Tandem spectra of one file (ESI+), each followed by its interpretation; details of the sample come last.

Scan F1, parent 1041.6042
70.065 1000 "C4H8N+"
86.096 388 "C5H12N+"
1041.605 297 "C45H81N14O14+ (precursor)"
169.133 228 "C9H17N2O+"
72.081 146 "C4H10N+"
197.128 130 "C10H17N2O2+"
157.134 109 "C8H17N2O+"
185.128 104 "C9H17N2O2+"
187.145 76 "C9H19N2O2+"
84.081 71 "C5H10N+"
175.119 71 "C6H15N4O2+"
116.070 70 "C5H10NO2+"
280.165 62 "C14H22N3O3+"
158.092 61 "C6H12N3O2+"
185.092 60 "C8H13N2O3+"
157.097 57 "C7H13N2O2+"
298.174 56
254.150 45 "C12H20N3O3+"
Best ion formula, uncertain: C45H81N14O14+. Confidence 0.78. RT 3.8 min.

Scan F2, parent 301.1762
142.086 1000 "C7H12NO2+ (loss of C7H13NO3)"
128.070 692 "C6H10NO2+ (loss of C8H15NO3)"
82.065 524 "C5H8N+"
301.180 461
84.081 455 "C5H10N+"
124.075 385 "C7H10NO+ (loss of C7H15NO4)"
241.154 219 "C12H21N2O3+ (loss of C2H4O2)"
195.150 107 "C11H19N2O+ (loss of C3H6O4)"
142.123 94 "C8H16NO+ (loss of C6H9NO4)"
70.065 89 "C4H8N+"
86.096 81 "C5H12N+"
83.049 73 "C5H7O+"
222.175 62
131.086 60
130.906 58
Likely formula C14H24N2O5 ([M+H]+, ion C14H25N2O5+). Confidence 0.72. RT 3.9 min.

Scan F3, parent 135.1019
73.065 1000 "C4H9O+ (piece *CCOCC)"
91.054 490
89.059 160 "C4H9O2+ (loss of C2H6O)"
79.054 92
93.070 69
107.085 68
135.100 54
107.049 52
59.049 40 "C3H7O+ (loss of C3H8O2)"
Likely 2-(2-Ethoxyethoxy)ethanol, CCOCCOCCO (C6H14O3, [M+H]+). Class: Organooxygen compounds. Confidence 0.77. RT 3.6 min.
Possible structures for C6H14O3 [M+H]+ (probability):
- 2-(2-Ethoxyethoxy)ethanol, CCOCCOCCO: 0.77
- other: 0.23

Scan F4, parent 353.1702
84.081 1000 "C5H10N+"
70.065 488 "C4H8N+"
353.169 418 "C17H25N2O6+ (precursor)"
130.086 250 "C6H12NO2+"
140.034 150 "C6H6NO3+"
196.071 121
325.175 100 "C16H25N2O5+ (loss of CO)"
121.065 98 "C8H9O+"
67.054 94 "C5H7+"
154.049 93 "C7H8NO3+ (loss of C10H17NO3)"
112.040 92 "C5H6NO2+"
220.132 82 "C13H18NO2+ (loss of C4H7NO4)"
164.109 77
116.070 72 "C5H10NO2+"
95.049 70 "C6H7O+"
82.065 61 "C5H8N+"
86.096 60 "C5H12N+"
335.156 60
120.080 59 "C8H10N+"
128.071 57 "C6H10NO2+"
81.033 54 "C5H5O+"
96.044 53 "C5H6NO+"
Best ion formula, uncertain: C17H25N2O6+. Confidence 0.82. RT 3.7 min.

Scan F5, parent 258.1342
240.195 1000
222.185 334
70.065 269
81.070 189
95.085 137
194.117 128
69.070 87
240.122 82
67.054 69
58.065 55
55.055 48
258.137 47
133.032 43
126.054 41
Losses from the precursor: CH2O2 + H2O to 194.117. By mass alone: 95.085 C7H11+, 81.070 C6H9+, 70.065 C4H8N+, 69.070 C5H9+, 67.054 C5H7+, 58.065 C3H8N+. Commonly read as 70.065 (proline immonium), though other structures fit. RT 3.9 min.

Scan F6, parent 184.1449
184.144 1000 "C9H18N3O+ (precursor)"
114.128 898 "C7H16N+ (loss of C2H2N2O)"
83.085 154 "C6H11+ (loss of C3H7N3O)"
100.112 153 "C6H14N+ (loss of C3H4N2O)"
156.150 111 "C8H18N3+ (loss of CO)"
138.091 105 "C8H12NO+ (loss of CH6N2)"
116.972 86
117.980 76
55.054 63 "C4H7+ (loss of C5H11N3O)"
166.086 46
124.076 39 "C7H10NO+ (loss of C2H8N2)"
Likely formula C9H17N3O ([M+H]+, ion C9H18N3O+). Class: Carboxylic acids and derivatives. Confidence 0.88. RT 3.8 min.
Possible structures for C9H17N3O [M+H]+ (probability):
- CCCCCC1C(=O)N=C(N)N1C (in silico): 0.16
- other: 0.84

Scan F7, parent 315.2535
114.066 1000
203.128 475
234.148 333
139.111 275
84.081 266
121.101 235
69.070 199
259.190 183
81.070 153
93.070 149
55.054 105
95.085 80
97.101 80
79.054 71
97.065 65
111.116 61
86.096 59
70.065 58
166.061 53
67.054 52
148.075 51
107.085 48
Losses from the precursor: C4H8 to 259.190. By mass alone: 139.111 C9H15O+, 114.066 C4H8N3O+, 111.116 C8H15+, 97.101 C7H13+, 97.065 C6H9O+, 95.085 C7H11+, 93.070 C7H9+, 86.096 C5H12N+, 84.081 C5H10N+, 81.070 C6H9+, 79.054 C6H7+, 70.065 C4H8N+, 69.070 C5H9+, 67.054 C5H7+, 55.054 C4H7+. Commonly read as 84.081 (lysine or pipecolate immonium), though other structures fit. RT 3.9 min.

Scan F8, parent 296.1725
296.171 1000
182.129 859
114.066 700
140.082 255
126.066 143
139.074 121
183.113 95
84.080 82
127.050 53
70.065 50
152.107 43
By mass alone: 152.107 C9H14NO+, 140.082 C6H10N3O+, 127.050 C5H7N2O2+, 126.066 C5H8N3O+, 114.066 C4H8N3O+, 84.080 C5H10N+, 70.065 C4H8N+. RT 3.7 min.

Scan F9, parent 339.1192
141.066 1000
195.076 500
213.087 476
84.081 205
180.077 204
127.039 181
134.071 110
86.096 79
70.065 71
By mass alone: 141.066 C6H9N2O2+, 134.071 C7H8N3+, 127.039 C6H7O3+, 86.096 C5H12N+, 84.081 C5H10N+, 70.065 C4H8N+. Commonly read as 84.081 (lysine or pipecolate immonium), though other structures fit. RT 3.7 min.

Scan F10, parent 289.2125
130.123 1000 "C7H16NO+ (loss of C7H13NO3)"
289.212 273 "C14H29N2O4+ (precursor)"
112.112 261 "C7H14N+ (loss of C7H15NO4)"
82.065 168 "C5H8N+"
170.096 153
216.102 141
84.081 100 "C5H10N+"
114.055 85 "C5H8NO2+ (loss of C9H21NO2)"
55.054 81 "C4H7+"
271.107 78
70.065 63 "C4H8N+"
272.091 63
172.042 59
130.086 53 "C6H12NO2+ (loss of C8H17NO2)"
95.085 45 "C7H11+ (loss of C7H18N2O4)"
162.055 44
68.049 43 "C4H6N+"
Likely formula C14H28N2O4 ([M+H]+, ion C14H29N2O4+). Class: Carboxylic acids and derivatives. Confidence 0.77. RT 3.7 min.

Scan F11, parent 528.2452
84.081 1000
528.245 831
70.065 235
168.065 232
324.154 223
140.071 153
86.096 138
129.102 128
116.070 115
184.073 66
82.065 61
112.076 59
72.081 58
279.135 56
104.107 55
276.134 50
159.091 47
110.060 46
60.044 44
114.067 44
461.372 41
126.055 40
Formula candidates: C26H34N5O7+ 0.19. By mass alone: 168.065 C8H10NO3+, 140.071 C7H10NO2+, 129.102 C6H13N2O+, 116.070 C5H10NO2+, 112.076 C6H10NO+, 104.107 C5H14NO+, 86.096 C5H12N+, 84.081 C5H10N+, 82.065 C5H8N+, 72.081 C4H10N+, 70.065 C4H8N+. Commonly read as 84.081 (lysine or pipecolate immonium), 70.065 (proline immonium), though other structures fit. RT 3.8 min.

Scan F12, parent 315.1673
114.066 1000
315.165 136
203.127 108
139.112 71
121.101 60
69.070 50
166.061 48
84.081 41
Formula candidates: C13H23N4O5+ 0.38. By mass alone: 139.112 C9H15O+, 121.101 C9H13+, 114.066 C4H8N3O+, 69.070 C5H9+. RT 3.7 min.

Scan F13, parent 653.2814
452.216 1000 "C25H30N3O5+"
311.138 770 "C18H19N2O3+"
164.070 692 "C9H10NO2+"
84.081 410 "C5H10N+"
136.076 397 "C8H10NO+"
70.065 345 "C4H8N+"
337.117 195 "C19H17N2O4+"
635.267 177 "C33H39N4O9+ (loss of H2O)"
140.070 171 "C7H10NO2+"
166.086 144 "C9H12NO2+"
478.196 142 "C26H28N3O6+ (loss of C7H13NO4)"
239.117 128 "C15H15N2O+"
86.096 127 "C5H12N+"
297.122 124 "C17H17N2O3+"
279.112 109 "C17H15N2O2+"
265.133 109 "C17H17N2O+"
251.117 106 "C16H15N2O+"
148.075 104 "C9H10NO+"
312.144 101
309.124 98 "C18H17N2O3+"
122.060 97 "C7H8NO+"
339.131 91
Best ion formula, uncertain: C33H41N4O10+. Confidence 0.54. RT 3.9 min.

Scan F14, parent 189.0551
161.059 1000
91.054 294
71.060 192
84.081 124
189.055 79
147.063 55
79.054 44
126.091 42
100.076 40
Losses from the precursor: CO to 161.059. By mass alone: 91.054 C7H7+, 84.081 C5H10N+, 71.060 C3H7N2+. Commonly read as 91.054 (benzyl or tropylium), though other structures fit. RT 3.6 min.

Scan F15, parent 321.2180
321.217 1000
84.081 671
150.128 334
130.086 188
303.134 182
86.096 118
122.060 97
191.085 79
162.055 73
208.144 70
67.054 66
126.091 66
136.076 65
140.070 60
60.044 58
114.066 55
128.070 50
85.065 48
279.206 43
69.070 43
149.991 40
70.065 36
By mass alone: 150.128 C10H16N+, 140.070 C7H10NO2+, 136.076 C8H10NO+, 130.086 C6H12NO2+, 128.070 C6H10NO2+, 126.091 C7H12NO+, 122.060 C7H8NO+, 114.066 C4H8N3O+, 86.096 C5H12N+, 85.065 C5H9O+, 84.081 C5H10N+, 70.065 C4H8N+, 69.070 C5H9+, 67.054 C5H7+, 60.044 C2H6NO+. Commonly read as 86.096 (leucine or isoleucine immonium), 84.081 (lysine or pipecolate immonium), though other structures fit. RT 3.9 min.

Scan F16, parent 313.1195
126.055 1000 "C6H8NO2+ (loss of C11H9NO2)"
313.117 864 "C17H17N2O4+ (precursor)"
146.060 410 "C9H8NO+ (loss of C8H9NO3)"
138.055 405 "C7H8NO2+ (loss of C10H9NO2)"
188.070 267 "C11H10NO2+ (loss of C6H7NO2)"
184.060 239 "C8H10NO4+ (loss of C9H7N)"
130.065 164 "C9H8N+ (loss of C8H9NO4)"
84.081 159 "C5H10N+"
118.065 157 "C8H8N+ (loss of C9H9NO4)"
144.080 101 "C10H10N+ (loss of C7H7NO4)"
170.060 100 "C11H8NO+ (loss of C6H9NO3)"
136.039 95 "C7H6NO2+ (loss of C10H11NO2)"
70.065 76 "C4H8N+"
166.050 51 "C8H8NO3+ (loss of C9H9NO)"
160.075 47 "C10H10NO+ (loss of C7H7NO3)"
123.044 43 "C7H7O2+ (loss of C10H10N2O2)"
Tentatively Calipyridone C, Cc1cc(O)cc(=O)n1C(Cc1c[nH]c2ccccc12)C(=O)O (C17H16N2O4, [M+H]+). Confidence 0.52. RT 3.9 min.
Possible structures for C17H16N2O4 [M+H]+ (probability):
- Calipyridone C, Cc1cc(O)cc(=O)n1C(Cc1c[nH]c2ccccc12)C(=O)O: 0.52
- other: 0.48

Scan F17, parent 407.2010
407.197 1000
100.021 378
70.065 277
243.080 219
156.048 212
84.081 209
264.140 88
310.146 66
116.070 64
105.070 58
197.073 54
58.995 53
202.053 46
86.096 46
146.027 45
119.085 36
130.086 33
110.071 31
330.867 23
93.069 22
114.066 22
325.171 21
By mass alone: 119.085 C9H11+, 116.070 C5H10NO2+, 114.066 C4H8N3O+, 110.071 C5H8N3+, 105.070 C8H9+, 93.069 C7H9+, 86.096 C5H12N+, 84.081 C5H10N+, 70.065 C4H8N+. Commonly read as 84.081 (lysine or pipecolate immonium), 70.065 (proline immonium), though other structures fit. RT 3.7 min.

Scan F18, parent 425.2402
84.081 1000 "C5H10N+"
425.239 668 "C20H33N4O6+ (precursor)"
191.118 210 "C11H15N2O+"
70.065 186 "C4H8N+"
130.086 144 "C6H12NO2+"
320.196 123 "C17H26N3O3+ (loss of C3H7NO3)"
362.206 113 "C19H28N3O4+ (loss of CH5NO2)"
274.191 95 "C16H24N3O+ (loss of C4H9NO5)"
86.096 76 "C5H12N+"
116.071 74 "C5H10NO2+"
407.228 70 "C20H31N4O5+ (loss of H2O)"
120.080 67 "C8H10N+"
379.235 61
110.071 58 "C5H8N3+"
56.050 57 "C3H6N+"
163.087 54 "C9H11N2O+"
125.071 51 "C6H9N2O+"
148.111 50 "C10H14N+"
275.175 50 "C16H23N2O2+ (loss of C4H10N2O4)"
72.081 49 "C4H10N+"
67.054 44 "C5H7+"
208.145 42
Best ion formula, uncertain: C20H33N4O6+. Confidence 0.51. RT 3.7 min.

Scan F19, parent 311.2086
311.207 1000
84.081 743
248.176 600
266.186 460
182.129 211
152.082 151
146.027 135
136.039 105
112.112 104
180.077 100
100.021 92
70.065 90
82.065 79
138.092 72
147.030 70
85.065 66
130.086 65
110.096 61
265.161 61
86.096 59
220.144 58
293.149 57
By mass alone: 152.082 C7H10N3O+, 138.092 C8H12NO+, 130.086 C6H12NO2+, 112.112 C7H14N+, 110.096 C7H12N+, 86.096 C5H12N+, 85.065 C5H9O+, 84.081 C5H10N+, 82.065 C5H8N+, 70.065 C4H8N+. Commonly read as 84.081 (lysine or pipecolate immonium), though other structures fit. RT 3.7 min.

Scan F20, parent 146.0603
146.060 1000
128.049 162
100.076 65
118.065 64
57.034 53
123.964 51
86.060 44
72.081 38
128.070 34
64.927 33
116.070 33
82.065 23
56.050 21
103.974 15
The ion is C9H8NO+. RT 3.7 min.

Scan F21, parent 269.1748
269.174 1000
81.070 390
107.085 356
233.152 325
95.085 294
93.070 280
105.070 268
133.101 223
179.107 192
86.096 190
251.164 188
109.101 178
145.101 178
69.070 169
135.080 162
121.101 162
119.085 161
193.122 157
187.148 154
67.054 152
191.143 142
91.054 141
Losses from the precursor: H2O to 251.164. By mass alone: 133.101 C10H13+, 121.101 C9H13+, 119.085 C9H11+, 109.101 C8H13+, 107.085 C8H11+, 105.070 C8H9+, 95.085 C7H11+, 93.070 C7H9+, 91.054 C7H7+, 86.096 C5H12N+, 81.070 C6H9+, 69.070 C5H9+, 67.054 C5H7+. Commonly read as 91.054 (benzyl or tropylium), 86.096 (leucine or isoleucine immonium), though other structures fit. RT 3.8 min.

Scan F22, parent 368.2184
84.081 1000 "C5H10N+"
279.169 773 "C15H23N2O3+ (loss of C3H7NO2)"
148.112 320 "C10H14N+"
130.086 305 "C6H12NO2+"
134.096 164 "C9H12N+"
305.185 149 "C17H25N2O3+ (loss of CH5NO2)"
209.128 132 "C11H17N2O2+ (loss of C7H13NO3)"
235.143 119 "C13H19N2O2+ (loss of C5H11NO3)"
350.208 109 "C18H28N3O4+ (loss of H2O)"
70.065 107 "C4H8N+"
332.195 105 "C18H26N3O3+ (loss of 2 H2O)"
146.096 103 "C10H12N+"
86.096 101 "C5H12N+"
94.065 98 "C6H8N+"
149.107 95 "C9H13N2+"
114.066 95 "C4H8N3O+"
120.081 92 "C8H10N+"
152.071 69 "C8H10NO2+"
71.049 62 "C4H7O+"
126.092 61 "C7H12NO+"
237.124 58 "C12H17N2O3+ (loss of C6H13NO2)"
80.049 55 "C5H6N+"
Best ion formula, uncertain: C18H30N3O5+. Another ion of the same compound would help confirm this. Confidence 0.55. RT 3.8 min.

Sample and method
Sample origin: Mus musculus
Mass spectrometer: Q Exactive
This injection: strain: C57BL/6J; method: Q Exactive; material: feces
Data set: Hyperglycemic Gut Antibiotic Resilience
MassIVE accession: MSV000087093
